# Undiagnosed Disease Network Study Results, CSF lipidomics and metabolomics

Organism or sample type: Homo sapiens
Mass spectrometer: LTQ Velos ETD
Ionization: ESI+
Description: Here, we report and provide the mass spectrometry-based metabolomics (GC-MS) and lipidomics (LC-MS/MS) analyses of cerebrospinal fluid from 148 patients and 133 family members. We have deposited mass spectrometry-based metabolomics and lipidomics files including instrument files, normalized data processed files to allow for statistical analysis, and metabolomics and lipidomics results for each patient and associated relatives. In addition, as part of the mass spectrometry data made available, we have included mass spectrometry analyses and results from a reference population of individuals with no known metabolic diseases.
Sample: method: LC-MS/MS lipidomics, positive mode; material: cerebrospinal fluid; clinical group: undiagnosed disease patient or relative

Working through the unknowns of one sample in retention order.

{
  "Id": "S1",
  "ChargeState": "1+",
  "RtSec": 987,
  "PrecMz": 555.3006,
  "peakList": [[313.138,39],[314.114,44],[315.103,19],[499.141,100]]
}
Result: Ion formula C36H44O3P+; adduct and structure open. A better scan would help confirm this. Much of the strong signal is not assigned to this ion.

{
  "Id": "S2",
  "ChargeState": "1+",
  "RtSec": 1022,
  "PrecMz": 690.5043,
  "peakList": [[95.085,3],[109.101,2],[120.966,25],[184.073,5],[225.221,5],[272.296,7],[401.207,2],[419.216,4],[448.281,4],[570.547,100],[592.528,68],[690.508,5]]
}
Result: Precursor loses H3PO4 to 592.528. Tentatively the lipid PC 29:1 (C37H72NO8P, [M+H]+). Confidence 0.63.

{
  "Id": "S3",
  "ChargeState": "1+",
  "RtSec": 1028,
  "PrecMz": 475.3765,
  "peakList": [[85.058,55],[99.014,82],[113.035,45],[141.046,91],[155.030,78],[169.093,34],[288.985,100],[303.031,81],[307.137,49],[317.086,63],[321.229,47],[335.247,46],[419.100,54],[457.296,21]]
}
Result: Best ion formula, uncertain: C30H51O4+. A better scan would help confirm this. Much of the strong signal is not assigned to this ion.

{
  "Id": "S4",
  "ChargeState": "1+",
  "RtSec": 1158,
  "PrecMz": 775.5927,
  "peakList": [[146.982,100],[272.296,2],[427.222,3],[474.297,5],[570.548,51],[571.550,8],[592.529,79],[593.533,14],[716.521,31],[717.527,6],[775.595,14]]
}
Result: Precursor loses C3H9N to 716.521. Best ion formula, uncertain: C42H84N2O8P+. Another ion of the same compound would help confirm this. Confidence 0.60.

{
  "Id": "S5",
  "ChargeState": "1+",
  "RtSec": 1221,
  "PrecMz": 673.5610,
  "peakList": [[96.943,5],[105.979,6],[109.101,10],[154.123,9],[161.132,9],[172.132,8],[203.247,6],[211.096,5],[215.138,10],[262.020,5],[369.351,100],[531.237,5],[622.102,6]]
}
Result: By mass alone: 161.132 C12H17+, 109.101 C8H13+.

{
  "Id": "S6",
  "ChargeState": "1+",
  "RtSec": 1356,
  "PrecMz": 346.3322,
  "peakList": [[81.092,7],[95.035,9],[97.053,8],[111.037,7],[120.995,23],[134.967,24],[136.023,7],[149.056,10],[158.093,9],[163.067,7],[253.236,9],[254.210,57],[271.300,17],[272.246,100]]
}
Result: Precursor loses C2H5NO2 to 271.300. By mass alone: 95.035 C3H3N4+.

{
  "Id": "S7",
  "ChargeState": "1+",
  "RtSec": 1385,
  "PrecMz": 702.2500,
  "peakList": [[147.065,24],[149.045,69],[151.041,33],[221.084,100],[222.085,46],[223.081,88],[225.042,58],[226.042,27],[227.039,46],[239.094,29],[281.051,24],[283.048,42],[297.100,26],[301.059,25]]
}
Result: By mass alone: 149.045 C5H9O5+, 147.065 C6H11O4+.

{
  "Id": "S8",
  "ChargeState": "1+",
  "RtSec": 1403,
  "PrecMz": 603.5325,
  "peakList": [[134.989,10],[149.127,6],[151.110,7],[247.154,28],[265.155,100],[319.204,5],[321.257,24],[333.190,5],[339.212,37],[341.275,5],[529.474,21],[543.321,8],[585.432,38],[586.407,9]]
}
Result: Best ion formula, uncertain: C39H71O4+.
